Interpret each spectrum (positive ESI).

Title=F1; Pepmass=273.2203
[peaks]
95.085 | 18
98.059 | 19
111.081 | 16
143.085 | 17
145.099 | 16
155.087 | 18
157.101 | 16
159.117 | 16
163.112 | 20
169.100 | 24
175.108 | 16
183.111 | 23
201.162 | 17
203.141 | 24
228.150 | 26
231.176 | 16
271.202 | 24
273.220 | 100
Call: Best ion formula, uncertain: C19H29O+. Retention time: 174 s.

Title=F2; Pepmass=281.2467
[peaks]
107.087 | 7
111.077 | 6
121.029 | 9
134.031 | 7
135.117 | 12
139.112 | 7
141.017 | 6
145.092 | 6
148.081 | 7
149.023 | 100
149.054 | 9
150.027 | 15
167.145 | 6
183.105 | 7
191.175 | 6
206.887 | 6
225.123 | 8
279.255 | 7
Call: Fragments with one fitting formula: 167.145 C11H19O+, 107.087 C8H11+. Retention time: 639 s.

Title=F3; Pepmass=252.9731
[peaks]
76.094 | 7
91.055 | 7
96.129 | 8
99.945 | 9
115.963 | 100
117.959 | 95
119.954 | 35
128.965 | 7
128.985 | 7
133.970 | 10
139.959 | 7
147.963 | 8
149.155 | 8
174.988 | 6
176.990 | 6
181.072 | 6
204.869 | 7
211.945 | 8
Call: Reads as inorganic or metal-containing ion. A better scan would help confirm this. Retention time: 955 s.

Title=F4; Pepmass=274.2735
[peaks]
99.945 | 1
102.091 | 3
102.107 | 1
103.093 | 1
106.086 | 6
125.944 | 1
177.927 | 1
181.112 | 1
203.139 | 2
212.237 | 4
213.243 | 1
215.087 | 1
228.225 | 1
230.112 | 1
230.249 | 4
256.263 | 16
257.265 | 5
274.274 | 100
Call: C16H36NO2+; most likely C16H35NO2 as [M+H]+. No structure assigned. Retention time: 1080 s.
Fragment ions: m/z 102.091 C5H12NO+; m/z 106.086 C4H12NO2+; m/z 212.237 C14H30N+ (loss of C2H6O2); m/z 230.249 C14H32NO+ (loss of C2H4O); m/z 256.263 C16H34NO+ (loss of H2O); m/z 274.274 C16H36NO2+ precursor
Candidates, with the chance of each: Palmitic acid, CCCCCCCCCCCCCCCC(=O)O as [M+NH4]+: 11%; Lauryldiethanolamine, CCCCCCCCCCCCN(CCO)CCO as [M+H]+: 5%; something else: 84%

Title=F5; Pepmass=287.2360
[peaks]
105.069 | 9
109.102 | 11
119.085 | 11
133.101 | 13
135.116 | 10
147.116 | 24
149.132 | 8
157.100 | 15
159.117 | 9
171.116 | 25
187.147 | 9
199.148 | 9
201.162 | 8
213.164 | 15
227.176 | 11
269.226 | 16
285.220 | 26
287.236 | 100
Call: Ion formula C20H31O+; adduct and structure open. Retention time: 416 s.
Fragment ions: m/z 105.069 C8H9+; m/z 109.102 C8H13+; m/z 119.085 C9H11+; m/z 133.101 C10H13+; m/z 135.116 C10H15+; m/z 147.116 C11H15+; m/z 149.132 C11H17+; m/z 157.100 C12H13+; m/z 159.117 C12H15+; m/z 171.116 C13H15+; m/z 187.147 C14H19+; m/z 199.148 C15H19+ (loss of C5H12O); m/z 201.162 C15H21+ (loss of C5H10O); m/z 213.164 C16H21+ (loss of C4H10O); m/z 269.226 C20H29+ (loss of H2O); m/z 287.236 C20H31O+ precursor

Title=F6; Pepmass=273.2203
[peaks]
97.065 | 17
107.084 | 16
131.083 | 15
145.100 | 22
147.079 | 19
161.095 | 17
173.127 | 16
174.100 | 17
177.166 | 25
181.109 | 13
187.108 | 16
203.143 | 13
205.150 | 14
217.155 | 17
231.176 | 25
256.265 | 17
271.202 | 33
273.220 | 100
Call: Best ion formula, uncertain: C19H29O+. A better scan would help confirm this. Retention time: 168 s.

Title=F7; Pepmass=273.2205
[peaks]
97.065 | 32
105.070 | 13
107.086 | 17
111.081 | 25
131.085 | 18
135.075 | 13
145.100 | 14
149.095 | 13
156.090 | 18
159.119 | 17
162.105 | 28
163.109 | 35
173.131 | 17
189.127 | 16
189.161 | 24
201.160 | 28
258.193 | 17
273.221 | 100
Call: Best ion formula, uncertain: C19H29O+. Retention time: 901 s.

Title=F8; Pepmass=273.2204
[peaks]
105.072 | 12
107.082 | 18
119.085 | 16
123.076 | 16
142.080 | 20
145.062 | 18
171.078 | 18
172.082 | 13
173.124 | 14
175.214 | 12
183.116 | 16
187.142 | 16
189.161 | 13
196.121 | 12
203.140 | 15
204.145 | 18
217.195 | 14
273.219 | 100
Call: Best ion formula, uncertain: C19H29O+. A better scan would help confirm this. Some main peaks are unassigned, so the spectrum may be mixed. Retention time: 1128 s.

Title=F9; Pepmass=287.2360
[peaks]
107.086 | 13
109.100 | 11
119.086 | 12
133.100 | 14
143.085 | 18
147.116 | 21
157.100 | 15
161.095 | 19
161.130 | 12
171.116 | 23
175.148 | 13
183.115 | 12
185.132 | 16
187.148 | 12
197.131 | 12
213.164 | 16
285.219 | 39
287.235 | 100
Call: Ion formula C20H31O+; adduct and structure open. Retention time: 175 s.
Fragment ions: m/z 107.086 C8H11+; m/z 109.100 C8H13+; m/z 119.086 C9H11+; m/z 133.100 C10H13+; m/z 143.085 C11H11+; m/z 147.116 C11H15+; m/z 157.100 C12H13+; m/z 161.095 C11H13O+; m/z 171.116 C13H15+; m/z 175.148 C13H19+; m/z 185.132 C14H17+; m/z 187.148 C14H19+; m/z 213.164 C16H21+ (loss of C4H10O); m/z 287.235 C20H31O+ precursor

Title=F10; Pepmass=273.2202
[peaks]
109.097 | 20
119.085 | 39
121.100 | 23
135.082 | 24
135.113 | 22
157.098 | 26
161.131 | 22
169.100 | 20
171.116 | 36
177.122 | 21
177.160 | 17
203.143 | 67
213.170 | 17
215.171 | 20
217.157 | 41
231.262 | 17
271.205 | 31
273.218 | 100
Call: Neutral losses: C4H8 to 217.157. Formula candidates: C19H29O+, score 0.59. Assuming C19H29O+: main product ions: 217.157 C15H21O+, 203.143 C14H19O+, 171.116 C13H15+, 161.131 C12H17+, 135.082 C9H11O+, 121.100 C9H13+, 119.085 C9H11+. Retention time: 649 s.

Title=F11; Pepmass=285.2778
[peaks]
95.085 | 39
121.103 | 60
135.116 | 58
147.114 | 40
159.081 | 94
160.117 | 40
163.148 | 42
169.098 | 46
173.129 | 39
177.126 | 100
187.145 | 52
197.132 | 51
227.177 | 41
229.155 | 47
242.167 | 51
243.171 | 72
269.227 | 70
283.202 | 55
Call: Best ion formula, uncertain: C18H37O2+. A better scan would help confirm this. Retention time: 1129 s.

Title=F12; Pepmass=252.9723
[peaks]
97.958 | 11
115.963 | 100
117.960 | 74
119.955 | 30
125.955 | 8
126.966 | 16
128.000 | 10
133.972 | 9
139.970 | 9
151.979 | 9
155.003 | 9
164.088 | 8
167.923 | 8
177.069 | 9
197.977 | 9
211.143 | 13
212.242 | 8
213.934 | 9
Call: Reads as inorganic or metal-containing ion. A better scan would help confirm this. Retention time: 716 s.

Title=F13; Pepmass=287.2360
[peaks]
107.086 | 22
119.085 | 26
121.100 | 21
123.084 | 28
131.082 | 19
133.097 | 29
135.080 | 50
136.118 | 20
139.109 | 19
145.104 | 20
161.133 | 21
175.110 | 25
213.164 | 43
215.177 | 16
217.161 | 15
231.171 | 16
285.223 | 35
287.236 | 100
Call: Ion formula C20H31O+; adduct and structure open. Retention time: 908 s.

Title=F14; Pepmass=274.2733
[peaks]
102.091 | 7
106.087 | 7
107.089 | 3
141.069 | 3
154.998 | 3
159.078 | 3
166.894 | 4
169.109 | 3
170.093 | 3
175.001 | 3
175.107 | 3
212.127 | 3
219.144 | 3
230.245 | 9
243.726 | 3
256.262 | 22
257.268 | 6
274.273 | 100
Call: Ion formula C16H36NO2+; adduct and structure open. Retention time: 841 s.

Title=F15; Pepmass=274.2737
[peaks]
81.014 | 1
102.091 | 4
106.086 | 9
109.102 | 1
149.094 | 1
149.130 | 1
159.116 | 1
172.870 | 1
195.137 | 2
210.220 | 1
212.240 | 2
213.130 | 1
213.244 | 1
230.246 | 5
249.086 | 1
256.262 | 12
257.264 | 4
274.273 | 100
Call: Best ion formula, uncertain: C16H36NO2+. Retention time: 121 s.
Fragment ions: m/z 102.091 C5H12NO+; m/z 106.086 C4H12NO2+; m/z 109.102 C8H13+; m/z 210.220 C14H28N+ (loss of C2H8O2); m/z 212.240 C14H30N+ (loss of C2H6O2); m/z 230.246 C14H32NO+ (loss of C2H4O); m/z 256.262 C16H34NO+ (loss of H2O); m/z 274.273 C16H36NO2+ precursor
Candidates, with the chance of each: Palmitic acid, CCCCCCCCCCCCCCCC(=O)O as [M+NH4]+: 24%; Lauryldiethanolamine, CCCCCCCCCCCCN(CCO)CCO as [M+H]+: 7%; something else: 69%

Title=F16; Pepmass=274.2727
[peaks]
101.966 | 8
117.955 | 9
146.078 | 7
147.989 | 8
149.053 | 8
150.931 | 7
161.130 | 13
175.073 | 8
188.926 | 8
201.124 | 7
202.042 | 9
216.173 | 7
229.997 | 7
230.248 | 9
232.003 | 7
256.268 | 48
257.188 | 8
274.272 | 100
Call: Best ion formula, uncertain: C16H36NO2+. A better scan would help confirm this. Retention time: 838 s.

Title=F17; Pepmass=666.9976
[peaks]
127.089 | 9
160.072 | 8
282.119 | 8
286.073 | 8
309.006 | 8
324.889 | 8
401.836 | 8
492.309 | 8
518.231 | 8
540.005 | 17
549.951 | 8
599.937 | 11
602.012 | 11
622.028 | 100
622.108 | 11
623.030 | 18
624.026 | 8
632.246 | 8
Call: Not annotated. Retention time: 989 s.

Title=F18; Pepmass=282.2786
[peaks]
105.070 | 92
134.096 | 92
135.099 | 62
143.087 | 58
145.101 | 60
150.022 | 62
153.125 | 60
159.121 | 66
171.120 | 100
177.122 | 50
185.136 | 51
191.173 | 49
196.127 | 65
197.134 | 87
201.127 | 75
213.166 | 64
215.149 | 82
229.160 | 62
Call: Best ion formula, uncertain: C18H36NO+. A better scan would help confirm this. Some main peaks are unassigned, so the spectrum may be mixed. Retention time: 417 s.

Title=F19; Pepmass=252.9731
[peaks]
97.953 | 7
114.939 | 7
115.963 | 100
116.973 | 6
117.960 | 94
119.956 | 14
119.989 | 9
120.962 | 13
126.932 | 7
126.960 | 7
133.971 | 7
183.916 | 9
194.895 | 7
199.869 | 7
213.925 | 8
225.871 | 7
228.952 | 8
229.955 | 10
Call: Reads as inorganic or metal-containing ion. A better scan would help confirm this. Retention time: 238 s.

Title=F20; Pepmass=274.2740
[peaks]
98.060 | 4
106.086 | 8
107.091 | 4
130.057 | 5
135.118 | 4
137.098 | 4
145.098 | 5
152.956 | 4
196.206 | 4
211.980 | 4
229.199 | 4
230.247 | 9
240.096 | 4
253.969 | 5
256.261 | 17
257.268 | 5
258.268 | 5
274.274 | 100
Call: Best ion formula, uncertain: C16H36NO2+. Retention time: 598 s.

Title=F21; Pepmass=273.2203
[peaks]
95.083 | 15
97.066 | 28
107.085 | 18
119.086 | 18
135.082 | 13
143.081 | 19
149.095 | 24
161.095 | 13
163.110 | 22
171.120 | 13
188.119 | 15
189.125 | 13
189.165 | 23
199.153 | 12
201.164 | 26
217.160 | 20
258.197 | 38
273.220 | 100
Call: Best ion formula, uncertain: C19H29O+. Retention time: 661 s.
Fragment ions: m/z 97.066 C6H9O+; m/z 107.085 C8H11+; m/z 119.086 C9H11+; m/z 135.082 C9H11O+; m/z 149.095 C10H13O+; m/z 161.095 C11H13O+; m/z 189.165 C14H21+ (loss of C5H8O); m/z 201.164 C15H21+ (loss of C4H8O); m/z 217.160 C15H21O+ (loss of C4H8); m/z 273.220 C19H29O+ precursor

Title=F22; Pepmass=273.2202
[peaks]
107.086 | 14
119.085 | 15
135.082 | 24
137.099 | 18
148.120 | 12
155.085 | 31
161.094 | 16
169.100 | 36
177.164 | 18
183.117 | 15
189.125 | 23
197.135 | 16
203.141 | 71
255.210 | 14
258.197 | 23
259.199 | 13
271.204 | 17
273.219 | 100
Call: Ion formula C19H29O+; adduct and structure open. A better scan would help confirm this. Retention time: 172 s.
Fragment ions: m/z 107.086 C8H11+; m/z 119.085 C9H11+; m/z 135.082 C9H11O+; m/z 177.164 C13H21+ (loss of C6H8O); m/z 203.141 C14H19O+ (loss of C5H10); m/z 255.210 C19H27+ (loss of H2O); m/z 273.219 C19H29O+ precursor

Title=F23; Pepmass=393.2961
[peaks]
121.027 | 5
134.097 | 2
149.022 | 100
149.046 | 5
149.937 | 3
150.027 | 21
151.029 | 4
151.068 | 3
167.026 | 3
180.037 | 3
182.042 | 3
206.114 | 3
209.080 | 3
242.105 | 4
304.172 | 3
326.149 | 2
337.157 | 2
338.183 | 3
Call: C22H42NaO4+; most likely C22H42O4 as [M+Na]+. No structure assigned. A better scan would help confirm this. Retention time: 663 s.
Candidates for C22H42O4 [M+Na]+, with the chance of each: Dioctyl adipate, CCCCCCCCOC(=O)CCCCC(=O)OCCCCCCCC: 16%; something else: 84%

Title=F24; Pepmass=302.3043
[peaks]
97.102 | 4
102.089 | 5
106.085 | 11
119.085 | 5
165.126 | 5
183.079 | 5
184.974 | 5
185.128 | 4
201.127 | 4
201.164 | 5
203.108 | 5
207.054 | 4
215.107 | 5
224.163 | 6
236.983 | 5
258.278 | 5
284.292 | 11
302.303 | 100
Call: Best ion formula, uncertain: C18H40NO2+. Retention time: 850 s.

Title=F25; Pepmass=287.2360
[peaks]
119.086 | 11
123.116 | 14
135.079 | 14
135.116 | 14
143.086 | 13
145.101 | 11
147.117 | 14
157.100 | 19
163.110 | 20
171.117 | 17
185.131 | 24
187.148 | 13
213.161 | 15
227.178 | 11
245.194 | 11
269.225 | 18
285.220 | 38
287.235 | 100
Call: Ion formula C20H31O+; adduct and structure open. Retention time: 656 s.
Fragment ions: m/z 119.086 C9H11+; m/z 123.116 C9H15+; m/z 135.079 C9H11O+; m/z 135.116 C10H15+; m/z 143.086 C11H11+; m/z 145.101 C11H13+; m/z 147.117 C11H15+; m/z 157.100 C12H13+; m/z 163.110 C11H15O+; m/z 171.117 C13H15+; m/z 185.131 C14H17+; m/z 187.148 C14H19+; m/z 227.178 C17H23+ (loss of C3H8O); m/z 269.225 C20H29+ (loss of H2O); m/z 287.235 C20H31O+ precursor
Candidates for C20H30O [M+H]+, with the chance of each: CC(=O)C1=C2CC(C)=CC3C(C(C)C)CCC3(C)C2CC1: 14%; something else: 86%

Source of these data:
MS platform: maXis
Study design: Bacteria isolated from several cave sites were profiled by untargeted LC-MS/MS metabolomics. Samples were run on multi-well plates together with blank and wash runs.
Sample metadata: run type: blank
Title: Cave Bacteria Metabolic Profiling
